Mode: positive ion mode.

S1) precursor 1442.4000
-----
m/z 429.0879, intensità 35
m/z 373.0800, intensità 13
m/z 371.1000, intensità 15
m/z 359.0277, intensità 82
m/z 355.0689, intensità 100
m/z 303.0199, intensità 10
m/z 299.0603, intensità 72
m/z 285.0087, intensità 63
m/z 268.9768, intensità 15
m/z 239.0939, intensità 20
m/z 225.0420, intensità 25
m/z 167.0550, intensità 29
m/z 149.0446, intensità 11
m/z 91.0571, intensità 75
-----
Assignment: Likely siloxane background ion. It comes off at 12.7 min.

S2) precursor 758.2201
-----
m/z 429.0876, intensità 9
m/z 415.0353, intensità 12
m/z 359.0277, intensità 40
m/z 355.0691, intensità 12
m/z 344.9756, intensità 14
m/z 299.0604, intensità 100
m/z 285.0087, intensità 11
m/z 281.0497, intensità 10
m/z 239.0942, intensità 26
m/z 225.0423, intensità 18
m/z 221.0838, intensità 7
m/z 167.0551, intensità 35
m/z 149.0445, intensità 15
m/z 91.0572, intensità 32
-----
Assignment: Likely siloxane background ion. It comes off at 12.7 min.

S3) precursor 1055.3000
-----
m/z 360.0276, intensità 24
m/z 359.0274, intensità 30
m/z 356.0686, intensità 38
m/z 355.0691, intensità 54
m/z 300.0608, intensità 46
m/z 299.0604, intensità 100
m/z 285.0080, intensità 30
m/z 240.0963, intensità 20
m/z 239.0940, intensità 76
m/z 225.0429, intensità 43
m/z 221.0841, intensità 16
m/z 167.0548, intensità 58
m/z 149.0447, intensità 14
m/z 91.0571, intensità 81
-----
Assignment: Likely siloxane background ion. It comes off at 12.7 min.

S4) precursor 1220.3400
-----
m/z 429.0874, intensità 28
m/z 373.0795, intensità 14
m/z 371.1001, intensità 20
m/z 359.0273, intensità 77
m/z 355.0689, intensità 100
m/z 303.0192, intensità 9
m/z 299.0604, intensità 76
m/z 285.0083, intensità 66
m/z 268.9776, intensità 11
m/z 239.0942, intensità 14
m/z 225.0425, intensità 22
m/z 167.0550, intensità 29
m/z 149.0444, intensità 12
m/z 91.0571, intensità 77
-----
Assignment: Likely siloxane background ion. It comes off at 12.7 min.

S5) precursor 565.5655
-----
m/z 565.5646, intensità 13 "C36H73N2O2+ (precursor)"
m/z 485.3342, intensità 2
m/z 327.3360, intensità 18 "C20H43N2O+"
m/z 310.3089, intensità 94 "C20H40NO+"
m/z 309.3253, intensità 31 "C20H41N2+"
m/z 299.3042, intensità 19 "C18H39N2O+"
m/z 282.2780, intensità 100 "C18H36NO+"
m/z 281.2937, intensità 31 "C18H37N2+"
m/z 171.1163, intensità 1
m/z 145.1005, intensità 1
m/z 133.1007, intensità 1
m/z 95.0855, intensità 1
-----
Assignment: Likely N-[2-(hexadecanoylamino)ethyl]octadecanamide, CCCCCCCCCCCCCCCCCC(=O)NCCNC(=O)CCCCCCCCCCCCCCC or a close isomer (C36H72N2O2, [M+H]+). Likely class: Fatty Acyls. It comes off at 12.7 min.
Candidates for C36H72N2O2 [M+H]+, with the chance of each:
  N-[2-(hexadecanoylamino)ethyl]octadecanamide, CCCCCCCCCCCCCCCCCC(=O)NCCNC(=O)CCCCCCCCCCCCCCC: 0.73
  none of these: 0.27

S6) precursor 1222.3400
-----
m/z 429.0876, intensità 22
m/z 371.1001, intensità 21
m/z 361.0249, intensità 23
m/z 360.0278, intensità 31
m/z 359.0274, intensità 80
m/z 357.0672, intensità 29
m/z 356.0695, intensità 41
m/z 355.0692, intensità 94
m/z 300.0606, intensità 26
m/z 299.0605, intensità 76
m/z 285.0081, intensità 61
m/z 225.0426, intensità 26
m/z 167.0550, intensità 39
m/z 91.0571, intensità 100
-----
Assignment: Likely siloxane background ion. It comes off at 12.7 min.

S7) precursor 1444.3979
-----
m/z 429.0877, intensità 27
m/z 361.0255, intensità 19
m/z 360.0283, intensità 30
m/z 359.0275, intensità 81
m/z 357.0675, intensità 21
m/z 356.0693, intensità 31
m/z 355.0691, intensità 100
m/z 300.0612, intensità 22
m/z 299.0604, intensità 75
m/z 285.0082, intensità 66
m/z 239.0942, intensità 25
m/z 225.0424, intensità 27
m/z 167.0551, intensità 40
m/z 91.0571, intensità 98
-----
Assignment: Likely siloxane background ion. It comes off at 12.7 min.

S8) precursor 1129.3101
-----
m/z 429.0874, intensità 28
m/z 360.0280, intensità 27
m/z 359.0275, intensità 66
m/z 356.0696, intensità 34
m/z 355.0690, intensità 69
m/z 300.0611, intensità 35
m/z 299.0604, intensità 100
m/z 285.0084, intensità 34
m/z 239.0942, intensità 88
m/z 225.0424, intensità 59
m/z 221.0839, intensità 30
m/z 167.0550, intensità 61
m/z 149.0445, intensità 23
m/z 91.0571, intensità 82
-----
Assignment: Likely siloxane background ion. It comes off at 12.7 min.

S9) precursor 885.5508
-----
m/z 885.5453, intensità 9 "C55H73N4O6+ (precursor)"
m/z 857.5533, intensità 6 "C54H73N4O5+"
m/z 607.2545, intensità 72 "C35H35N4O6+"
m/z 606.2442, intensità 16 "C35H34N4O6+•"
m/z 579.2577, intensità 14 "C34H35N4O5+"
m/z 547.2322, intensità 100 "C33H31N4O4+"
m/z 533.2123, intensità 3
m/z 519.2372, intensità 7 "C32H31N4O3+"
m/z 475.2138, intensità 2
m/z 473.1973, intensità 2
m/z 462.3868, intensità 1
m/z 265.0476, intensità 1
m/z 88.9697, intensità 1
-----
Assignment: Tentatively Pheophytin-b, C=Cc1c(C)c2cc3nc(c4c5[nH]c(cc6nc(cc1[nH]2)C(C=O)=C6CC)c(C)c5C(=O)C4C(=O)OC)C(CCC(=O)OCC=C(C)CCCC(C)CCCC(C)CCCC(C)C)C3C or a related isomer (C55H72N4O6, [M+H]+). Likely class: Tetrapyrroles and derivatives. It comes off at 12.8 min.
Candidates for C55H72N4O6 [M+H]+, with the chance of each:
  Pheophytin-b, C=Cc1c(C)c2cc3nc(c4c5[nH]c(cc6nc(cc1[nH]2)C(C=O)=C6CC)c(C)c5C(=O)C4C(=O)OC)C(CCC(=O)OCC=C(C)CCCC(C)CCCC(C)CCCC(C)C)C3C: 0.67
  none of these: 0.33

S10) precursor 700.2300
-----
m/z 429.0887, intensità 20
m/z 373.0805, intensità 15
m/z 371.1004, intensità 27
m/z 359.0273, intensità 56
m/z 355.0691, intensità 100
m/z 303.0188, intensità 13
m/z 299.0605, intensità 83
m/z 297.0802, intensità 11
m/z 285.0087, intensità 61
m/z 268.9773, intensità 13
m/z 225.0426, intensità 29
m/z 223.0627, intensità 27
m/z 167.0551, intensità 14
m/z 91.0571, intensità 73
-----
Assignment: Likely siloxane background ion. It comes off at 12.8 min.

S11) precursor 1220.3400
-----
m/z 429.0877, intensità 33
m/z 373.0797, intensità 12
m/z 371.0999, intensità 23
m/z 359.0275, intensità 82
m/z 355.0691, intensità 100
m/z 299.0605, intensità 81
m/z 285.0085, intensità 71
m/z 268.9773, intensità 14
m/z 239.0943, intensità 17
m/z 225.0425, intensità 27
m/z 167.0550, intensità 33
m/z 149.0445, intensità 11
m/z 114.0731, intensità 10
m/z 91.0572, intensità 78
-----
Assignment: Likely siloxane background ion. It comes off at 12.8 min.

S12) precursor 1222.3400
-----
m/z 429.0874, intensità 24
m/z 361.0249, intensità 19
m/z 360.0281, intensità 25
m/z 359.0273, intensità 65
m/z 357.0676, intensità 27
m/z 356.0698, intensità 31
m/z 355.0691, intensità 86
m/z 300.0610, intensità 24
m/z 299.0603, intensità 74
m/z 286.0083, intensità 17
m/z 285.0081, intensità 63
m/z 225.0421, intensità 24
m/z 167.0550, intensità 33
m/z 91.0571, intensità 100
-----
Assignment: Likely siloxane background ion. It comes off at 12.8 min.

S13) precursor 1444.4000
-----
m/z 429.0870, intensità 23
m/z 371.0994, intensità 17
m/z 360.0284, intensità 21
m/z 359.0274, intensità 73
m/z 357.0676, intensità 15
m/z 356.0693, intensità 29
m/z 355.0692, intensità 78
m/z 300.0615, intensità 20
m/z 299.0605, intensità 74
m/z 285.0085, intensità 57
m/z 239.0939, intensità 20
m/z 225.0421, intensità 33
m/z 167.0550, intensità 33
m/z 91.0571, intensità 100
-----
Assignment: Likely siloxane background ion. It comes off at 12.8 min.

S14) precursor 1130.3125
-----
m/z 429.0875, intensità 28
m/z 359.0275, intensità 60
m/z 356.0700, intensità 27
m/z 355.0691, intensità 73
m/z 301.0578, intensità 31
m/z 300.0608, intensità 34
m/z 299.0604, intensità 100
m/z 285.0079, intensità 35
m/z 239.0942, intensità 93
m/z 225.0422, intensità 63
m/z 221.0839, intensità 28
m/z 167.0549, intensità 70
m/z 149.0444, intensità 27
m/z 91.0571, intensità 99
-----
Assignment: Likely siloxane background ion. It comes off at 12.8 min.

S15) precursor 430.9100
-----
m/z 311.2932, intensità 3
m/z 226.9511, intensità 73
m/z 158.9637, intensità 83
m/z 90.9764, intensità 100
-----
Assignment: Likely inorganic or metal-containing ion. It comes off at 12.9 min.

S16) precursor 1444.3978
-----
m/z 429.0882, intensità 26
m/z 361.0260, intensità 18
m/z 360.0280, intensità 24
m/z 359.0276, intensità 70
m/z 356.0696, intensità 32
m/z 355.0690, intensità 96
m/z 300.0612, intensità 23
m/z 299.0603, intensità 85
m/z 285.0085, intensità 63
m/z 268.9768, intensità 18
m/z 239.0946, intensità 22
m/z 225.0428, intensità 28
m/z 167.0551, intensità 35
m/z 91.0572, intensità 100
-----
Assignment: Likely siloxane background ion. It comes off at 12.9 min.

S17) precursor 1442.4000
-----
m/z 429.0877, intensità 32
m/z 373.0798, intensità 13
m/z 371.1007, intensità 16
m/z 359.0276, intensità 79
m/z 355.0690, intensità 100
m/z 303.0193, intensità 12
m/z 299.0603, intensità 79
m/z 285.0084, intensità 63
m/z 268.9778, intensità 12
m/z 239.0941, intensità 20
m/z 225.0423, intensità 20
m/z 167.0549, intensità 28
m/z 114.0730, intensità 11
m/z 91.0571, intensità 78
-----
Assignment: Likely siloxane background ion. It comes off at 13.0 min.

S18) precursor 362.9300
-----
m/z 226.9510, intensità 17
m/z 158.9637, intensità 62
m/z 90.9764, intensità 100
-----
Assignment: Probably not a sample metabolite as such: salt cluster ion, C2H9O10SNa6+. It comes off at 13.0 min.

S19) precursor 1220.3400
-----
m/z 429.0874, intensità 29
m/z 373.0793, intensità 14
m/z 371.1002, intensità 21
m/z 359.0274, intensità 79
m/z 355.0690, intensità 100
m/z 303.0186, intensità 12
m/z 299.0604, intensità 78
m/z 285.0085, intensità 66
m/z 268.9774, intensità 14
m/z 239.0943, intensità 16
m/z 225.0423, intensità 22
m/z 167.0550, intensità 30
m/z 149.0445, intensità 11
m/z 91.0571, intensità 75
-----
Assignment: Likely siloxane background ion. It comes off at 13.0 min.

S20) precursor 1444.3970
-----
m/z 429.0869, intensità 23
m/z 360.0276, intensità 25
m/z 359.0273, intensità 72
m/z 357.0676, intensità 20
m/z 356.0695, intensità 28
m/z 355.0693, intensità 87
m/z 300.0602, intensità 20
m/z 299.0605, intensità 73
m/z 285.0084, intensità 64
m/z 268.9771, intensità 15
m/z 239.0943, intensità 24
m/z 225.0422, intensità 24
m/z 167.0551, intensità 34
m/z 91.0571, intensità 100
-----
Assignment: Likely siloxane background ion. It comes off at 13.0 min.

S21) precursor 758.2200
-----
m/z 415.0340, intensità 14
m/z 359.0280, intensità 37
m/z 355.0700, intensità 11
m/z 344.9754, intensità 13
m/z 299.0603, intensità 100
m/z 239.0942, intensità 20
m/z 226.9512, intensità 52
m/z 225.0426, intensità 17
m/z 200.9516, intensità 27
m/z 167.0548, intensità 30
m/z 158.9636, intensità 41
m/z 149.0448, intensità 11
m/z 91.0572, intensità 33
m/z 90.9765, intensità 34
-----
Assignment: Likely siloxane background ion. It comes off at 13.1 min.

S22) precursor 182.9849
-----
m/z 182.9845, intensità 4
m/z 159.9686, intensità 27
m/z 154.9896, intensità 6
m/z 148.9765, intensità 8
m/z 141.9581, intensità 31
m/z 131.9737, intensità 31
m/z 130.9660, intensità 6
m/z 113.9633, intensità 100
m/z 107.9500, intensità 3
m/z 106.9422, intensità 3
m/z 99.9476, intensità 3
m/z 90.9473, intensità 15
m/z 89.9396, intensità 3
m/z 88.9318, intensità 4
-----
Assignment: Likely inorganic or metal-containing ion. It comes off at 13.1 min.

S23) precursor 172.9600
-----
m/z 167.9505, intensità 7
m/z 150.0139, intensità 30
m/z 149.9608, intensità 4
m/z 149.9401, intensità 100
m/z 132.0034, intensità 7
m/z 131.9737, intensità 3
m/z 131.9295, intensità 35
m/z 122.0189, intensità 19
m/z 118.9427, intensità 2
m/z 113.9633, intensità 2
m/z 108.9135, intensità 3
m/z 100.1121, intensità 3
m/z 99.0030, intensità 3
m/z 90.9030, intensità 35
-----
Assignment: Likely inorganic or metal-containing ion. It comes off at 13.2 min.

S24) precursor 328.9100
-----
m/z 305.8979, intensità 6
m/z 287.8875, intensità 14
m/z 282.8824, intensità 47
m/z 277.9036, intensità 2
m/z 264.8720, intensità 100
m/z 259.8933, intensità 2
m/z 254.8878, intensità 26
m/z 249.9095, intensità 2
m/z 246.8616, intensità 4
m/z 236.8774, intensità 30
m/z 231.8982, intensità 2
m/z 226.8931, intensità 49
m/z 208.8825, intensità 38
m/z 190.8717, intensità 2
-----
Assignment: Likely inorganic or metal-containing ion. It comes off at 13.2 min.

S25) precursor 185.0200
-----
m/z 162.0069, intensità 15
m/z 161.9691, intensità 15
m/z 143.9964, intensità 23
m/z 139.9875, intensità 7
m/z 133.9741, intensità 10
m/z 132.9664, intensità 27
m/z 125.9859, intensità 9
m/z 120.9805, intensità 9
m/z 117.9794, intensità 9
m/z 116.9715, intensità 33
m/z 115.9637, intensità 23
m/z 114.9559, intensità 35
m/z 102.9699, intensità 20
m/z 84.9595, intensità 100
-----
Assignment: Likely inorganic or metal-containing ion. It comes off at 13.2 min.

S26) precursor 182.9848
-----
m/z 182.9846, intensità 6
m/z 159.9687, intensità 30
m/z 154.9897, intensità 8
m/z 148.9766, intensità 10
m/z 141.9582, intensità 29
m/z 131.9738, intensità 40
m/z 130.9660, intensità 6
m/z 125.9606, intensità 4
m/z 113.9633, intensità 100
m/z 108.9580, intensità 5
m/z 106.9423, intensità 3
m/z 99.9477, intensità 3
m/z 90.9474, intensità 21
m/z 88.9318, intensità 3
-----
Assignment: Probably not a sample metabolite as such: iron adduct ion, FeC5H7N2O2+. It comes off at 13.2 min.

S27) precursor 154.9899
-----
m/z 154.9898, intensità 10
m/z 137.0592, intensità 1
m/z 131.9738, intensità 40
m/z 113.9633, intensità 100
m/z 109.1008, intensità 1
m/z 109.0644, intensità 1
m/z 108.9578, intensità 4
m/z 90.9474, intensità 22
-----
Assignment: Likely inorganic or metal-containing ion. It comes off at 13.2 min.

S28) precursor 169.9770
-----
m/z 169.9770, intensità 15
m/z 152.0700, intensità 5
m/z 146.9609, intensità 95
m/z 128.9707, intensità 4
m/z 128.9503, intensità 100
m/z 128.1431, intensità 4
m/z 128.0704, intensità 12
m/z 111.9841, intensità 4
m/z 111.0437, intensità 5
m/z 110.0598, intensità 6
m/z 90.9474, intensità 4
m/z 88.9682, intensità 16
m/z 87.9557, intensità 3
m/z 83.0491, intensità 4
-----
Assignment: Likely inorganic or metal-containing ion. It comes off at 13.2 min.

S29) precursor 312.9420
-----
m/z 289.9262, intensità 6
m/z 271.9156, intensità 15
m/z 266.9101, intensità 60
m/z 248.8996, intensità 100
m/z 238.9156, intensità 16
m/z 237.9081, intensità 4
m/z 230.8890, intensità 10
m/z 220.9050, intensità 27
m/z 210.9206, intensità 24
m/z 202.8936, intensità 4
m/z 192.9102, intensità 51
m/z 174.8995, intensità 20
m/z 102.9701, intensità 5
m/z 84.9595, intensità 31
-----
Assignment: Likely inorganic or metal-containing ion. It comes off at 13.2 min.
